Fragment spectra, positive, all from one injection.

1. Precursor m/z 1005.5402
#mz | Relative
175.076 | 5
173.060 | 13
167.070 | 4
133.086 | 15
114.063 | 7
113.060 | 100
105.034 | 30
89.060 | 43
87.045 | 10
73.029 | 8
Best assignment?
Fragments with one fitting formula: 89.060 C4H9O2+, 87.045 C4H7O2+, 73.029 C3H5O2+. No formula scored well. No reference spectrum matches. It comes off at 21.5 min.

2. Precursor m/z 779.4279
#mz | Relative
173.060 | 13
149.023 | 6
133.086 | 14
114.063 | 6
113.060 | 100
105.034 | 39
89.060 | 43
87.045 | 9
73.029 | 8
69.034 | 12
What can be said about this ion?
Fragments with one fitting formula: 89.060 C4H9O2+, 87.045 C4H7O2+, 73.029 C3H5O2+. No formula scored well. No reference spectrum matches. It comes off at 21.7 min.

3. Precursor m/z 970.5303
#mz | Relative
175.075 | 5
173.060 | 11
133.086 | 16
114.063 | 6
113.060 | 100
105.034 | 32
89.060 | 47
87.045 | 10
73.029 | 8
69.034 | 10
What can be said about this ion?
Fragments with one fitting formula: 89.060 C4H9O2+, 87.045 C4H7O2+, 73.029 C3H5O2+. No formula scored well. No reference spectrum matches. It comes off at 21.5 min.

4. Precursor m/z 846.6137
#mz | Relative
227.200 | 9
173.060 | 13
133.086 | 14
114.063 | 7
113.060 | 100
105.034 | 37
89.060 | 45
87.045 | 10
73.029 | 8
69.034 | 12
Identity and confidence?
Fragments with one fitting formula: 89.060 C4H9O2+, 87.045 C4H7O2+, 73.029 C3H5O2+. No formula scored well. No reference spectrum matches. It comes off at 21.6 min.

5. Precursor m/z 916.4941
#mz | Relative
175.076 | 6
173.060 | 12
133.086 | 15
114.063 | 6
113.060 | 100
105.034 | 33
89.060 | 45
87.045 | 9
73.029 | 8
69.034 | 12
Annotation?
Fragments with one fitting formula: 89.060 C4H9O2+, 87.045 C4H7O2+, 73.029 C3H5O2+. No formula scored well. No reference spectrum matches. It comes off at 21.5 min.

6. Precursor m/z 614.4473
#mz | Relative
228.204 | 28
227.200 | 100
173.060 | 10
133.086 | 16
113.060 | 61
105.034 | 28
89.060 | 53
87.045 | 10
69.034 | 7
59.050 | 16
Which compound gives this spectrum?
Tentatively CCCCCCCCCCCC(=O)OCCOCCOCCOCCOCCOCCOCCOCCOCCO or a related isomer (C30H60O11, [M+NH4]+). Estimated probability 0.51. It comes off at 21.6 min.
Peak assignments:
59.050 C3H7O+
69.034 C4H5O+
87.045 C4H7O2+
89.060 C4H9O2+
105.034 C7H5O+
113.060 C6H9O2+
227.200 C14H27O2+
Candidates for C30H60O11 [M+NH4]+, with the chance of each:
CCCCCCCCCCCC(=O)OCCOCCOCCOCCOCCOCCOCCOCCOCCO (0.32)
something else (0.68)

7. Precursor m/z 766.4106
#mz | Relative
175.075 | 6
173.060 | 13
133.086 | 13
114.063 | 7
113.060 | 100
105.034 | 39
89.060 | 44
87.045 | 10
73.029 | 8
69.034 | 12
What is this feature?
Fragments with one fitting formula: 89.060 C4H9O2+, 87.045 C4H7O2+, 73.029 C3H5O2+. No formula scored well. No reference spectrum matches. It comes off at 21.5 min.

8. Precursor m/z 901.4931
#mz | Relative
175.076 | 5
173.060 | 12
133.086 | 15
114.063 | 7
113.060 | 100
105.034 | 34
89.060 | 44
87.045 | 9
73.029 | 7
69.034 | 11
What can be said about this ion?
Fragments with one fitting formula: 89.060 C4H9O2+, 87.045 C4H7O2+, 73.029 C3H5O2+. No formula scored well. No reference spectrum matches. It comes off at 21.5 min.

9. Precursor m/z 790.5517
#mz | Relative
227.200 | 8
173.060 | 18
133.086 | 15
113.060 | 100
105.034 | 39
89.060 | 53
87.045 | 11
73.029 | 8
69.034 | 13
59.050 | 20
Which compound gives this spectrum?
Best ion formula, uncertain: C38H80NO15+. Estimated probability 0.68. It comes off at 21.5 min.
Peak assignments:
59.050 C3H7O+
69.034 C4H5O+
73.029 C3H5O2+
87.045 C4H7O2+
89.060 C4H9O2+
105.034 C7H5O+
113.060 C6H9O2+
227.200 C14H27O2+
Candidates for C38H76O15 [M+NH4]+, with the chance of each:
CCCCCCCCCCCC(=O)OCCOCCOCCOCCOCCOCCOCCOCCOCCOCCOCCOCCOCCO (0.41)
something else (0.59)

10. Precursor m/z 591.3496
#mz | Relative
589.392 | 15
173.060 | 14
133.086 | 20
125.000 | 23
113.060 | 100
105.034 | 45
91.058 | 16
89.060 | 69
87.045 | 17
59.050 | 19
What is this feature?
Best ion formula, uncertain: C28H56KO10+. Another ion of the same compound would help confirm this. Estimated probability 0.70. It comes off at 21.6 min.
Peak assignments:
59.050 C3H7O+
87.045 C4H7O2+
89.060 C4H9O2+
105.034 C7H5O+
113.060 C6H9O2+
125.000 C4H6KO2+

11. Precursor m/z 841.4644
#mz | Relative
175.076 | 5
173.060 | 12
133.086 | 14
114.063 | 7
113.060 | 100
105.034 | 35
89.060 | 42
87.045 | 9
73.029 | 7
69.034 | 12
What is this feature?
Fragments with one fitting formula: 89.060 C4H9O2+, 87.045 C4H7O2+, 73.029 C3H5O2+. No formula scored well. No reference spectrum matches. It comes off at 21.5 min.

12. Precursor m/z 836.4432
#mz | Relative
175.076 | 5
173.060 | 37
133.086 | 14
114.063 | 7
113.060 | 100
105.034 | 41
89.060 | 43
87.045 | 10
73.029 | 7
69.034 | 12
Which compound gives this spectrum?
Best ion formula, uncertain: C43H66NO15+. Estimated probability 0.56. It comes off at 21.5 min.
Peak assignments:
69.034 C4H5O+
73.029 C3H5O2+
87.045 C4H7O2+
89.060 C4H9O2+
105.034 C7H5O+
113.060 C6H9O2+
175.076 C11H11O2+

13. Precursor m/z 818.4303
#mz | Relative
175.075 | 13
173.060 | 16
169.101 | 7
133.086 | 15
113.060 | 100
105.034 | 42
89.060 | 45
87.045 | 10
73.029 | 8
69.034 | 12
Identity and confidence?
Fragments with one fitting formula: 89.060 C4H9O2+, 87.045 C4H7O2+, 73.029 C3H5O2+. No formula scored well. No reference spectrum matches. It comes off at 21.7 min.

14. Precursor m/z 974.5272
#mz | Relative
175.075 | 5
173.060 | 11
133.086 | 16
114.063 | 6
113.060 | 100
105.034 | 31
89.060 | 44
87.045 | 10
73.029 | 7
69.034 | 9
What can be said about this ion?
Best ion formula, uncertain: C48H80NO19+. Estimated probability 0.56. It comes off at 21.5 min.
Peak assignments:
69.034 C4H5O+
73.029 C3H5O2+
87.045 C4H7O2+
89.060 C4H9O2+
105.034 C7H5O+
113.060 C6H9O2+
175.075 C11H11O2+

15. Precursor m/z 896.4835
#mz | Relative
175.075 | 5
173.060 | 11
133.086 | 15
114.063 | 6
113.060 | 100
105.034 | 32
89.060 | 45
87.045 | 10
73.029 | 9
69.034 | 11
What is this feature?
Fragments with one fitting formula: 89.060 C4H9O2+, 87.045 C4H7O2+, 73.029 C3H5O2+. No formula scored well. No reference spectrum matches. It comes off at 21.7 min.

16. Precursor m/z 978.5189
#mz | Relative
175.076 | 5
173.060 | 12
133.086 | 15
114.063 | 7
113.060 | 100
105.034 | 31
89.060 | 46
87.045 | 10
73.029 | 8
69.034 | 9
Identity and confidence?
Fragments with one fitting formula: 89.060 C4H9O2+, 87.045 C4H7O2+, 73.029 C3H5O2+. No formula scored well. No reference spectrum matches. It comes off at 21.6 min.

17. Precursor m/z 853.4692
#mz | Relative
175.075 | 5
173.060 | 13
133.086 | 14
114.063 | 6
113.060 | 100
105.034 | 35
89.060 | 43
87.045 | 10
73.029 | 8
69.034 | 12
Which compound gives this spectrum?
Fragments with one fitting formula: 89.060 C4H9O2+, 87.045 C4H7O2+, 73.029 C3H5O2+. No formula scored well. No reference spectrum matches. It comes off at 21.7 min.

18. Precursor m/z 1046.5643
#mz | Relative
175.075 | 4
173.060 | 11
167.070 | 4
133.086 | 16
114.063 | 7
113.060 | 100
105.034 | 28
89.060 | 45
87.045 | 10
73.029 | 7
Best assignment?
Fragments with one fitting formula: 89.060 C4H9O2+, 87.045 C4H7O2+, 73.029 C3H5O2+. No formula scored well. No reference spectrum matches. It comes off at 21.5 min.

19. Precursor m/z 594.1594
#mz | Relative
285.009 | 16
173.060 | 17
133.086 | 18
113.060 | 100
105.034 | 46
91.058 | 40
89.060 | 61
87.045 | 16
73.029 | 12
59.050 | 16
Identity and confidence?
Fragments with one fitting formula: 89.060 C4H9O2+, 87.045 C4H7O2+, 73.029 C3H5O2+, 59.050 C3H7O+. No formula scored well. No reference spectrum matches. It comes off at 21.7 min.

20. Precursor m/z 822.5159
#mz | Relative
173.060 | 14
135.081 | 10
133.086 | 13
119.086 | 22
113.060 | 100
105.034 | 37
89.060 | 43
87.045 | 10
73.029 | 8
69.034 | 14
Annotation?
Fragments with one fitting formula: 89.060 C4H9O2+, 87.045 C4H7O2+, 73.029 C3H5O2+. No formula scored well. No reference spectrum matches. It comes off at 21.6 min.

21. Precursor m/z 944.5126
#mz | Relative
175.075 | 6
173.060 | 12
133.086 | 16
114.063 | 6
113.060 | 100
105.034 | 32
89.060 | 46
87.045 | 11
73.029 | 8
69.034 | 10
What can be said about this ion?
Best ion formula, uncertain: C47H78NO18+. Estimated probability 0.53. It comes off at 21.5 min.
Peak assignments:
69.034 C4H5O+
73.029 C3H5O2+
87.045 C4H7O2+
89.060 C4H9O2+
105.034 C7H5O+
113.060 C6H9O2+
175.075 C11H11O2+

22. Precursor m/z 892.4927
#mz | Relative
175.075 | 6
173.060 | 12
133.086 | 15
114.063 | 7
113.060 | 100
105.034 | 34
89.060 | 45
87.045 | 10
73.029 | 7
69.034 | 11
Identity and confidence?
Fragments with one fitting formula: 89.060 C4H9O2+, 87.045 C4H7O2+, 73.029 C3H5O2+. No formula scored well. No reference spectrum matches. It comes off at 21.5 min.

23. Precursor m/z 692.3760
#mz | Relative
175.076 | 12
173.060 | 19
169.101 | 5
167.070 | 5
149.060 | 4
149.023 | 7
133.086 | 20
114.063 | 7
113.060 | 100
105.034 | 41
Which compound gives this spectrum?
Formula candidates: C40H54NO9+ 0.11. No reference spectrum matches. It comes off at 21.6 min.

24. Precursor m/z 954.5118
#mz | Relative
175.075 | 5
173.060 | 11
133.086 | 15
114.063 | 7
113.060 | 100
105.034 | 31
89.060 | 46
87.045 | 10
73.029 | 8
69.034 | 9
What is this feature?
Fragments with one fitting formula: 89.060 C4H9O2+, 87.045 C4H7O2+, 73.029 C3H5O2+. No formula scored well. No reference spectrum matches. It comes off at 21.5 min.

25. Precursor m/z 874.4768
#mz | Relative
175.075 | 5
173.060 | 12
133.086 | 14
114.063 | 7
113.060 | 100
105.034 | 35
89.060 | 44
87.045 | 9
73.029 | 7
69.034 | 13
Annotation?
Fragments with one fitting formula: 89.060 C4H9O2+, 87.045 C4H7O2+, 73.029 C3H5O2+. No formula scored well. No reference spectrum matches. It comes off at 21.5 min.

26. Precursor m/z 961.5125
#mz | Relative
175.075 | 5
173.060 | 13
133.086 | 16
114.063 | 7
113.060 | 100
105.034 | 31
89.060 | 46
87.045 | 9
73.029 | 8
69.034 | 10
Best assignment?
Fragments with one fitting formula: 89.060 C4H9O2+, 87.045 C4H7O2+, 73.029 C3H5O2+. No formula scored well. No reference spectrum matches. It comes off at 21.6 min.

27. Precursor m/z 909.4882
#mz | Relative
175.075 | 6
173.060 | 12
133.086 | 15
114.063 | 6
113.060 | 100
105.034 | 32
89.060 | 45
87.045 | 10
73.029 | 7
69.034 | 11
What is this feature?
Fragments with one fitting formula: 89.060 C4H9O2+, 87.045 C4H7O2+, 73.029 C3H5O2+. No formula scored well. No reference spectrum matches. It comes off at 21.5 min.

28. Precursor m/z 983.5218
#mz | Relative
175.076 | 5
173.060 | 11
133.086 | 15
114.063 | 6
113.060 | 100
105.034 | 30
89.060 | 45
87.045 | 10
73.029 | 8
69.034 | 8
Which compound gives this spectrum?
Fragments with one fitting formula: 89.060 C4H9O2+, 87.045 C4H7O2+, 73.029 C3H5O2+. No formula scored well. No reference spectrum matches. It comes off at 21.7 min.

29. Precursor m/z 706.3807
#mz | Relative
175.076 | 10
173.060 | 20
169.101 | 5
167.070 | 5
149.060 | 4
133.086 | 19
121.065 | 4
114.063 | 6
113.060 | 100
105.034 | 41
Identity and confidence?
Formula candidates: C37H56NO12+ 0.20; C30H60NO17+ 0.12. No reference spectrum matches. It comes off at 21.6 min.

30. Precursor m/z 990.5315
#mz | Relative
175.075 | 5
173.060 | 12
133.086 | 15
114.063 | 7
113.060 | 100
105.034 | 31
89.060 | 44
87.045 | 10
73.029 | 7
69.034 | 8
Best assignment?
Best ion formula, uncertain: C48H80NO20+. Estimated probability 0.56. It comes off at 21.5 min.
Peak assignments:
69.034 C4H5O+
73.029 C3H5O2+
87.045 C4H7O2+
89.060 C4H9O2+
105.034 C7H5O+
113.060 C6H9O2+
175.075 C11H11O2+

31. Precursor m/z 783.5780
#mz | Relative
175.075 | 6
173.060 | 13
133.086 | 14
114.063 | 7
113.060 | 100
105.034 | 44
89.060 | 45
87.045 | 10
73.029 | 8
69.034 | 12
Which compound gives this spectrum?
Fragments with one fitting formula: 89.060 C4H9O2+, 87.045 C4H7O2+, 73.029 C3H5O2+. No formula scored well. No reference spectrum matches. It comes off at 21.6 min.

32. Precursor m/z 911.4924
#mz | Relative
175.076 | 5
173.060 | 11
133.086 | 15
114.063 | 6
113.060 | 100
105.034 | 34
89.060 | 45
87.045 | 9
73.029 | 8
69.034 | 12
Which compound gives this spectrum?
Fragments with one fitting formula: 89.060 C4H9O2+, 87.045 C4H7O2+, 73.029 C3H5O2+. No formula scored well. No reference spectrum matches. It comes off at 21.7 min.

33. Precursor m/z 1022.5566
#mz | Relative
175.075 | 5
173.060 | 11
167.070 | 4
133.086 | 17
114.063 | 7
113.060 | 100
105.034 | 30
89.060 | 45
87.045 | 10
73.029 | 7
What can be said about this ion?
Fragments with one fitting formula: 89.060 C4H9O2+, 87.045 C4H7O2+, 73.029 C3H5O2+. No formula scored well. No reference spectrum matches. It comes off at 21.5 min.

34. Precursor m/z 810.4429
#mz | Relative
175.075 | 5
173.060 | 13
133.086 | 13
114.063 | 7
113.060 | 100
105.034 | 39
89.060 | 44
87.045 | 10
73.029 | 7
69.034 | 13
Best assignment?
Fragments with one fitting formula: 89.060 C4H9O2+, 87.045 C4H7O2+, 73.029 C3H5O2+. No formula scored well. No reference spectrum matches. It comes off at 21.5 min.

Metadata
Organism or sample type: Theonella swinhoei
Acquired on: Q Exactive
Strain: yellow chemotype
Study: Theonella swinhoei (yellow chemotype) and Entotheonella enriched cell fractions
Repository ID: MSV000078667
